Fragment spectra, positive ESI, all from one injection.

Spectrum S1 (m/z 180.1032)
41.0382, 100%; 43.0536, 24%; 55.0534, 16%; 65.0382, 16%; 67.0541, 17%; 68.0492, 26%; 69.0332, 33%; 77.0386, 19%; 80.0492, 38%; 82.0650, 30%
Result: Ion C10H14NO2+, likely [M+H]+ of C10H13NO2; structure open. Estimated probability 0.84. RT 201 s.
Fragment ions: 41.0382: C3H5+; 43.0536: C3H7+; 55.0534: C4H7+; 65.0382: C5H5+; 67.0541: C5H7+; 68.0492: C4H6N+; 69.0332: C4H5O+; 77.0386: C6H5+; 80.0492: C5H6N+; 82.0650: C5H8N+ (C5H6O2 lost)

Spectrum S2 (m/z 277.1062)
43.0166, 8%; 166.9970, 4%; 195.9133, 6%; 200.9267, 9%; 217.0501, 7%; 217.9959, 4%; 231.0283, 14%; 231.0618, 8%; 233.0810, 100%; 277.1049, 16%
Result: Ion formula probably C15H17O5+. A better scan would help confirm this. Estimated probability 0.60. RT 201 s.
Fragment ions: 43.0166: C2H3O+; 217.0501: C12H9O4+ (C3H8O lost); 233.0810: C13H13O4+ (C2H4O lost); 277.1049: precursor
Structure candidates for C15H16O5 [M+H]+, most likely first: 7,8-dihydromethysticin, COC1=CC(=O)OC(CCc2ccc3c(c2)OCO3)C1 (0.18); CC(=O)OC(c1ccccc1)C(O)C1CC=CC(=O)O1 (0.05); other (0.77)

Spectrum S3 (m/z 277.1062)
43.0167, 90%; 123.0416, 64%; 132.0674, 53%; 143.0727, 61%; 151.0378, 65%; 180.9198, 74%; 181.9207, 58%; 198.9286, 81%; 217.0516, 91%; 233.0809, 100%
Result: Ion formula probably C15H17O5+. A better scan would help confirm this. RT 201 s.

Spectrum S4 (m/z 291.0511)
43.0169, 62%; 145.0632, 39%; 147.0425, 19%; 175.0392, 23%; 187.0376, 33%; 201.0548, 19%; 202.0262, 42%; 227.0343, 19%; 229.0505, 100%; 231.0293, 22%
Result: Ion C14H11O7+, likely [M+H]+ of C14H10O7; structure open. Estimated probability 0.76. RT 201 s.
Fragment ions: 43.0169: C2H3O+; 145.0632: C10H9O+; 147.0425: C9H7O2+; 175.0392: C10H7O3+; 187.0376: C11H7O3+; 201.0548: C12H9O3+ (C2H2O4 lost); 202.0262: C11H6O4+•; 227.0343: C13H7O4+ (CH2O2 + H2O lost); 231.0293: C12H7O5+ (C2H4O2 lost)

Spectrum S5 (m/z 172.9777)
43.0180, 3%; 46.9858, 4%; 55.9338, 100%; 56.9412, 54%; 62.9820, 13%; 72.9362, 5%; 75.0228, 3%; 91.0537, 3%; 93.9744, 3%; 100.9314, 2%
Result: Likely inorganic or metal-containing ion. Estimated probability 0.80. RT 202 s.

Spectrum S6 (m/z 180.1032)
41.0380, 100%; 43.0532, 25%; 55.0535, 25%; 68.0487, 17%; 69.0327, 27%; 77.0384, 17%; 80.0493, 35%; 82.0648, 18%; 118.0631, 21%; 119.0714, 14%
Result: Ion C10H14NO2+, likely [M+H]+ of C10H13NO2; structure open. Estimated probability 0.83. RT 203 s.
Fragment ions: 41.0380: C3H5+; 43.0532: C3H7+; 55.0535: C4H7+; 68.0487: C4H6N+; 69.0327: C4H5O+; 77.0384: C6H5+; 80.0493: C5H6N+; 82.0648: C5H8N+ (C5H6O2 lost); 119.0714: C8H9N+•

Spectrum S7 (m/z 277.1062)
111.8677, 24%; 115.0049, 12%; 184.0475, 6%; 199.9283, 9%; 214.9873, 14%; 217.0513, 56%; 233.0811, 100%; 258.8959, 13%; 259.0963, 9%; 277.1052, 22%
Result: Ion formula probably C15H17O5+. A better scan would help confirm this. RT 203 s.

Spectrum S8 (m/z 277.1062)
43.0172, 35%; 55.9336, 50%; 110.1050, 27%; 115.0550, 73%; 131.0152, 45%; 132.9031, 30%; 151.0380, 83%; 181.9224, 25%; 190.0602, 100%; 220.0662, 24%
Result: Ion formula probably C15H17O5+. A better scan would help confirm this. Much of the strong signal is not assigned to this ion. RT 203 s.

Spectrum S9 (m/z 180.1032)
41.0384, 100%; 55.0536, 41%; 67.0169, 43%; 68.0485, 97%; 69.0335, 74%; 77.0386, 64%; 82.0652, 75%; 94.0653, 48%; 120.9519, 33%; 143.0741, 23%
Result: Ion C10H14NO2+, likely [M+H]+ of C10H13NO2; structure open. Estimated probability 0.81. RT 204 s.
Fragment ions: 41.0384: C3H5+; 55.0536: C4H7+; 67.0169: C4H3O+; 68.0485: C4H6N+; 69.0335: C4H5O+; 77.0386: C6H5+; 82.0652: C5H8N+ (C5H6O2 lost); 94.0653: C6H8N+ (C4H6O2 lost)

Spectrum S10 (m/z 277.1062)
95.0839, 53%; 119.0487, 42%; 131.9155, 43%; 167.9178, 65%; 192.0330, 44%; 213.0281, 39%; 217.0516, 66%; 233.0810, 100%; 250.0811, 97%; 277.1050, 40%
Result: Ion formula probably C15H17O5+. A better scan would help confirm this. RT 205 s.

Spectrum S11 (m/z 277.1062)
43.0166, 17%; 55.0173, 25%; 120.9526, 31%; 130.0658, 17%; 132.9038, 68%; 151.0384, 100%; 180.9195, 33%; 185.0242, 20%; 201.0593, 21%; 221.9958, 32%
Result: Small ions: 55.0173 C3H3O+, 43.0166 C2H3O+. RT 205 s.

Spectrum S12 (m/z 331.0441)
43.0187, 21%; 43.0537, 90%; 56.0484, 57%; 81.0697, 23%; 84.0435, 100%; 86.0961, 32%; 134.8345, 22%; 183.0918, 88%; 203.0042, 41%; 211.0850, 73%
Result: Small ions: 86.0961 C5H12N+, 84.0435 C4H6NO+, 81.0697 C6H9+, 56.0484 C3H6N+, 43.0537 C3H7+, 43.0187 C2H3O+. Often a marker: 86.0961 (leucine or isoleucine immonium), 84.0435 (glutamate or glutamine fragment); isomers are possible. RT 205 s.

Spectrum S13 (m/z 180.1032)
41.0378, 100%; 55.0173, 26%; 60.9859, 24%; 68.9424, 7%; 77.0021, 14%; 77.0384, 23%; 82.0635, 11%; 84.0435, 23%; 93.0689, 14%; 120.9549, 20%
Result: Ion C10H14NO2+, likely [M+H]+ of C10H13NO2; structure open. Estimated probability 0.78. RT 207 s.
Fragment ions: 41.0378: C3H5+; 55.0173: C3H3O+; 77.0384: C6H5+; 84.0435: C4H6NO+ (C6H8O lost); 93.0689: C7H9+ (C3H5NO2 lost)

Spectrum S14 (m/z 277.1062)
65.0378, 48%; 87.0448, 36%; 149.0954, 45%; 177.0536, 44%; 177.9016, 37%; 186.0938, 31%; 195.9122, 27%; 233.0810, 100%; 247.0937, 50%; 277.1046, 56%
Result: Neutral losses: CH2O to 247.0937. Small ions: 87.0448 C4H7O2+, 65.0378 C5H5+. RT 209 s.

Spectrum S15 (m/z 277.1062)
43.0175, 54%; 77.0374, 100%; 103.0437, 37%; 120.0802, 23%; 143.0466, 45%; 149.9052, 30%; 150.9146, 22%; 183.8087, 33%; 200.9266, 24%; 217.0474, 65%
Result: Small ions: 120.0802 C8H10N+, 43.0175 C2H3O+. Often a marker: 120.0802 (phenylalanine immonium); isomers are possible. RT 209 s.

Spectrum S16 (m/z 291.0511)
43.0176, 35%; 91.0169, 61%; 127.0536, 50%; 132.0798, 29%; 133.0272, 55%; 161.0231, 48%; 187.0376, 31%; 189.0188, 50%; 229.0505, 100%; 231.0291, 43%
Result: Ion formula probably C14H11O7+. Estimated probability 0.86. RT 209 s.
Fragment ions: 43.0176: C2H3O+; 127.0536: C10H7+; 133.0272: C8H5O2+; 161.0231: C9H5O3+; 187.0376: C11H7O3+; 231.0291: C12H7O5+ (C2H4O2 lost)
Structure candidates for C14H10O7 [M+H]+, most likely first: O=C(O)CC1Oc2c(occc2=O)-c2c1ccc(O)c2O (0.22); other (0.78)

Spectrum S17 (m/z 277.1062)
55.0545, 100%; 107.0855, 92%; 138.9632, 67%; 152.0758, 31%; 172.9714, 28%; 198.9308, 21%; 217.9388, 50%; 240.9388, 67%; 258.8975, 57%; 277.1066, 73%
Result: Small ions: 107.0855 C8H11+, 55.0545 C4H7+. RT 211 s.

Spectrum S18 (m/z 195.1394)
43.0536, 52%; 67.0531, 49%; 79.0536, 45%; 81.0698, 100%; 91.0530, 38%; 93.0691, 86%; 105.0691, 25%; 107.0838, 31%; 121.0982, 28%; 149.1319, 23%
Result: Ion C12H19O2+, likely [M+H]+ of C12H18O2; structure open. Likely class: Lactones. Estimated probability 0.78. RT 211 s.
Fragment ions: 43.0536: C3H7+; 67.0531: C5H7+; 79.0536: C6H7+; 81.0698: C6H9+; 91.0530: C7H7+; 93.0691: C7H9+; 105.0691: C8H9+ (C4H10O2 lost); 149.1319: C11H17+ (CH2O2 lost)

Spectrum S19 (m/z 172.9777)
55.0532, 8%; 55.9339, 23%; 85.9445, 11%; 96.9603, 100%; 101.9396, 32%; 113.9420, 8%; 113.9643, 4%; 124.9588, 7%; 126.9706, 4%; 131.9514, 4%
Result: Likely inorganic or metal-containing ion. Estimated probability 0.80. RT 213 s.

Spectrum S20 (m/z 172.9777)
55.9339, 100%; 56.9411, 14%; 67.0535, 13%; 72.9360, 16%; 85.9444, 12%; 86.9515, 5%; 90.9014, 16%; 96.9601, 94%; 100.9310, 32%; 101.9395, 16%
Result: Likely inorganic or metal-containing ion. Estimated probability 0.80. RT 213 s.

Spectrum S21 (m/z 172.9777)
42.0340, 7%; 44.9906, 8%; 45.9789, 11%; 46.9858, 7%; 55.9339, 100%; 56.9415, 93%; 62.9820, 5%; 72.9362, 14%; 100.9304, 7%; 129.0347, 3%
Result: Likely inorganic or metal-containing ion. Estimated probability 0.80. RT 213 s.

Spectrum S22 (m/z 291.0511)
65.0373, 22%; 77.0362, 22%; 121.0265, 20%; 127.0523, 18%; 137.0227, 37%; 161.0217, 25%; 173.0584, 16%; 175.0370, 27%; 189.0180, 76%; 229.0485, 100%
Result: Ion formula probably C14H11O7+. Estimated probability 0.80. RT 214 s.
Fragment ions: 65.0373: C5H5+; 137.0227: C7H5O3+; 161.0217: C9H5O3+; 173.0584: C11H9O2+; 229.0485: C13H9O4+ (CH2O3 lost)
Structure candidates for C14H10O7 [M+H]+, most likely first: (3,4-dihydroxybenzoyl) 3,4-dihydroxybenzoate, O=C(OC(=O)c1ccc(O)c(O)c1)c1ccc(O)c(O)c1 (0.05); 4-(4-carboxy-2-hydroxyphenoxy)-3-hydroxybenzoic acid, O=C(O)c1ccc(Oc2ccc(C(=O)O)cc2O)c(O)c1 (0.04); (2,5-dihydroxybenzoyl) 2,5-dihydroxybenzoate, O=C(OC(=O)c1cc(O)ccc1O)c1cc(O)ccc1O (0.04); other (0.87)

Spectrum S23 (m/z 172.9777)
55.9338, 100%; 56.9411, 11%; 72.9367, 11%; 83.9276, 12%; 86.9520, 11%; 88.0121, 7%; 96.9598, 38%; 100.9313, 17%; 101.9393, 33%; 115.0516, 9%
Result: Likely inorganic or metal-containing ion. Estimated probability 0.80. RT 215 s.

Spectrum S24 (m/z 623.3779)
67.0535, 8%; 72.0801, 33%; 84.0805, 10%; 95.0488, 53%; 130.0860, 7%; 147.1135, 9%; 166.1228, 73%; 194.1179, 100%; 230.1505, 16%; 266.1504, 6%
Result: Ion formula probably C30H51N6O8+. Estimated probability 0.54. RT 216 s.
Fragment ions: 67.0535: C5H7+; 72.0801: C4H10N+; 84.0805: C5H10N+; 95.0488: C6H7O+; 130.0860: C6H12NO2+; 166.1228: C10H16NO+; 194.1179: C11H16NO2+

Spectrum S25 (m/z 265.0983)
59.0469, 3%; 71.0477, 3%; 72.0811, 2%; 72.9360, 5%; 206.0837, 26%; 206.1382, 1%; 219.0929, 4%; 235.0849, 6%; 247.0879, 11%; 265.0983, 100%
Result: Neutral losses: CH2O to 235.0849. Small ions: 72.0811 C4H10N+. Formula candidates: C13H14FN2O3+ 0.16; C15H18ClO2+ 0.10. RT 216 s.

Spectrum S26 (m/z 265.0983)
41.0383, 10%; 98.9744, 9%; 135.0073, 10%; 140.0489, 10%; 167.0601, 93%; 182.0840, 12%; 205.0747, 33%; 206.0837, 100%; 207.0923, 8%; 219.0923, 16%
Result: Likely Perlolyrine, OCc1ccc(-c2nccc3c2[nH]c2ccccc23)o1 (C16H12N2O2, [M+H]+). Estimated probability 0.75. RT 216 s.
Fragment ions: 41.0383: C3H5+; 140.0489: C10H6N+; 167.0601: C11H7N2+ (*c1nccc2c1[nH]c1ccccc12); 182.0840: C12H10N2+•; 205.0747: C14H9N2+ (C2H4O2 lost); 206.0837: C14H10N2+•; 219.0923: C15H11N2+ (CH2O2 lost)
Structure candidates for C16H12N2O2 [M+H]+, most likely first: Perlolyrine, OCc1ccc(-c2nccc3c2[nH]c2ccccc23)o1 (0.75); [2-(9H-pyrido[3,4-b]indol-1-yl)furan-3-yl]methanol, OCc1ccoc1-c1nccc2c1[nH]c1ccccc12 (0.03); other (0.22)

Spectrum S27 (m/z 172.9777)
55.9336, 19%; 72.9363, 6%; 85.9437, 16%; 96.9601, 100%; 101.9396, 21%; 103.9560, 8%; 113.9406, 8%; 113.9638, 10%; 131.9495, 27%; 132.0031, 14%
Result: Likely inorganic or metal-containing ion. Estimated probability 0.80. RT 217 s.

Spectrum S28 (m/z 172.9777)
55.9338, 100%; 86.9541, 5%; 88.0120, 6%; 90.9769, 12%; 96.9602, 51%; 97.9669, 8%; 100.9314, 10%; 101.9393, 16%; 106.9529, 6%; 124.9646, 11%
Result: Likely inorganic or metal-containing ion. Estimated probability 0.80. RT 217 s.

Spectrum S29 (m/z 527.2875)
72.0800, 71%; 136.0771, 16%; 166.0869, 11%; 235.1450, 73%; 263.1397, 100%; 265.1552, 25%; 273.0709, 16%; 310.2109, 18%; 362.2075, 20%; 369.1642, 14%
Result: Ion C28H39N4O6+, likely [M+H]+ of C28H38N4O6; structure open. A better scan would help confirm this. Estimated probability 0.93. RT 217 s.
Fragment ions: 72.0800: C4H10N+; 263.1397: C14H19N2O3+; 265.1552: C14H21N2O3+; 310.2109: C16H28N3O3+
Structure candidates for C28H38N4O6 [M+H]+, most likely first: CC(C)C(N)C(=O)NC(C(=O)NC(Cc1ccc(O)cc1)C(=O)NC(Cc1ccccc1)C(=O)O)C(C)C (in silico) (0.18); Bilaid C, CC(C)C(NC(=O)C(N)Cc1ccc(O)cc1)C(=O)NC(C(=O)NC(Cc1ccccc1)C(=O)O)C(C)C (0.11); other (0.71)

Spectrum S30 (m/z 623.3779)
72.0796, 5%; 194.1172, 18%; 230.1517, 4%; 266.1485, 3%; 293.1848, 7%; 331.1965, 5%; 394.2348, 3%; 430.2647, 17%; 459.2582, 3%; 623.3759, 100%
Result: Ion formula probably C30H51N6O8+. Estimated probability 0.54. RT 218 s.
Fragment ions: 72.0796: C4H10N+; 194.1172: C11H16NO2+; 266.1485: C13H20N3O3+; 293.1848: C16H25N2O3+; 331.1965: C14H27N4O5+; 430.2647: C19H36N5O6+; 459.2582: C24H35N4O5+; 623.3759: precursor

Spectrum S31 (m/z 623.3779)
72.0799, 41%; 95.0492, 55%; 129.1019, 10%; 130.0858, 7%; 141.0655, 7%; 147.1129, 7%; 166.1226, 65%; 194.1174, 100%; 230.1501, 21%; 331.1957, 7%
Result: Ion formula probably C30H51N6O8+. Estimated probability 0.54. RT 218 s.
Fragment ions: 72.0799: C4H10N+; 95.0492: C6H7O+; 129.1019: C6H13N2O+; 130.0858: C6H12NO2+; 141.0655: C6H9N2O2+; 147.1129: C6H15N2O2+; 166.1226: C10H16NO+; 194.1174: C11H16NO2+; 331.1957: C14H27N4O5+

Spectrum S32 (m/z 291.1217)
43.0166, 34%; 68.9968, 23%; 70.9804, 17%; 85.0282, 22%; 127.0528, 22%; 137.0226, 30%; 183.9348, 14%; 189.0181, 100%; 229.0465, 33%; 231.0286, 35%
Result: Small ions: 85.0282 C4H5O2+, 43.0166 C2H3O+. RT 219 s.

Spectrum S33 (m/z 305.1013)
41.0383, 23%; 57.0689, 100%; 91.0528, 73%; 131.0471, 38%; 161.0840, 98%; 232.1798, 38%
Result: The ion is C14H18NaO6+. Another ion of the same compound would help confirm this. RT 219 s.

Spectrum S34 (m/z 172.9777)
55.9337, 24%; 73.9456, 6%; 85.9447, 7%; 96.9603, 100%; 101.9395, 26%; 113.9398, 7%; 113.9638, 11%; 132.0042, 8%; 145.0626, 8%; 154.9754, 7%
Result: Likely inorganic or metal-containing ion. Estimated probability 0.80. RT 220 s.

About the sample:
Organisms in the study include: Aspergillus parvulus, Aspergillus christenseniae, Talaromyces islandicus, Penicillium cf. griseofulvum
Acquired on: 6545 Q-TOF LC/MS
Study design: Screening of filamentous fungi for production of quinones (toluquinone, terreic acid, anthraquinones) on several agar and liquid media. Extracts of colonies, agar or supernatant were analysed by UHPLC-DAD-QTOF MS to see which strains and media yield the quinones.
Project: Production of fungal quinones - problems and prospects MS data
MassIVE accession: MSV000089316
